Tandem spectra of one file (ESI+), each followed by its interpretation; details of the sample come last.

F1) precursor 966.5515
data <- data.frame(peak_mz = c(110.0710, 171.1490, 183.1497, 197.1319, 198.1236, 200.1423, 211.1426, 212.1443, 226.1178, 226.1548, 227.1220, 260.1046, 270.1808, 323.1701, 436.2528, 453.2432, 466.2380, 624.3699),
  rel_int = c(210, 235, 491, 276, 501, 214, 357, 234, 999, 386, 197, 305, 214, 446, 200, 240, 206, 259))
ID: Fragments with one fitting formula: 110.0710 C5H8N3+. Commonly read as 110.0710 (histidine immonium), though other structures fit. RT = 299 s

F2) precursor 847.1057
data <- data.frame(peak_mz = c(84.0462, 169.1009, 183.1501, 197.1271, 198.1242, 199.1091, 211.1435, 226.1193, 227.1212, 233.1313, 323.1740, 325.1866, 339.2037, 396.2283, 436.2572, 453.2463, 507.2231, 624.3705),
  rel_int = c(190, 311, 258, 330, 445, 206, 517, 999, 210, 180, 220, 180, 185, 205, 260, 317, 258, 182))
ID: Fragments with one fitting formula: 169.1009 C13H13+. RT = 302 s

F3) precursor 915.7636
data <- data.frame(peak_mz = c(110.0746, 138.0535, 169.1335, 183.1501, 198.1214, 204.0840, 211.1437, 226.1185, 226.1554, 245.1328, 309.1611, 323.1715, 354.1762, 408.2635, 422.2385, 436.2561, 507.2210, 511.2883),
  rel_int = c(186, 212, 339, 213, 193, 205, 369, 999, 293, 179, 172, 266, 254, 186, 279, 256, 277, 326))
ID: Not annotated. RT = 299 s

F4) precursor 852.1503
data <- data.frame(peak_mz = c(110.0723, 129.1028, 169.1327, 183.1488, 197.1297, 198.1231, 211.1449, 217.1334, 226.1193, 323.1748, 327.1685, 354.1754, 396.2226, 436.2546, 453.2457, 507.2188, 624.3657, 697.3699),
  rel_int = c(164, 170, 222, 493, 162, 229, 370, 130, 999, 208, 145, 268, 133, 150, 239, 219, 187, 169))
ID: Fragments with one fitting formula: 129.1028 C6H13N2O+. RT = 305 s

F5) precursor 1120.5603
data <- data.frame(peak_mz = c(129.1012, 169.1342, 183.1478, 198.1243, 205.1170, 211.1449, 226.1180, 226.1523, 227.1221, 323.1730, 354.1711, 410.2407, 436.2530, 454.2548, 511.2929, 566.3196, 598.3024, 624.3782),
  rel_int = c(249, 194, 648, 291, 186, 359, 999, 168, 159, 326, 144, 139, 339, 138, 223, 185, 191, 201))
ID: Fragments with one fitting formula: 169.1342 C9H17N2O+. RT = 308 s

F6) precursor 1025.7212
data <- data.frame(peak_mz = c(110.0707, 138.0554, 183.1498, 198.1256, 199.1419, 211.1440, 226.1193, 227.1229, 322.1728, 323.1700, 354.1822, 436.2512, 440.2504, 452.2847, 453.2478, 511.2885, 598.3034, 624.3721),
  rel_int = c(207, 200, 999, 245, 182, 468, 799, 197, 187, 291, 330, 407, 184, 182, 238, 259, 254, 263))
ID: Fragments with one fitting formula: 138.0554 C7H8NO2+, 110.0707 C5H8N3+. Commonly read as 110.0707 (histidine immonium), though other structures fit. RT = 300 s

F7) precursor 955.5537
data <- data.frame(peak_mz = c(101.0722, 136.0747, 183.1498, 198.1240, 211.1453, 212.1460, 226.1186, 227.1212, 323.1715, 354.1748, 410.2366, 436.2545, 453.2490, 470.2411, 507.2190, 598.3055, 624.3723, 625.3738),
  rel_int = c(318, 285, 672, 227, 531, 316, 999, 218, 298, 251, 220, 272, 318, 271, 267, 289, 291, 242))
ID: Unknown. RT = 307 s

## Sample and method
Organism: Homo sapiens
MS platform: maXis
Sample: extract: methanol-water (4:1); clinical group: healthy; material: breast milk; method: positive ESI, C18 RP-UPLC, maXis Impact, 5 uL injection
Tags: breast milk, GNPS, SEED CMI
Accession: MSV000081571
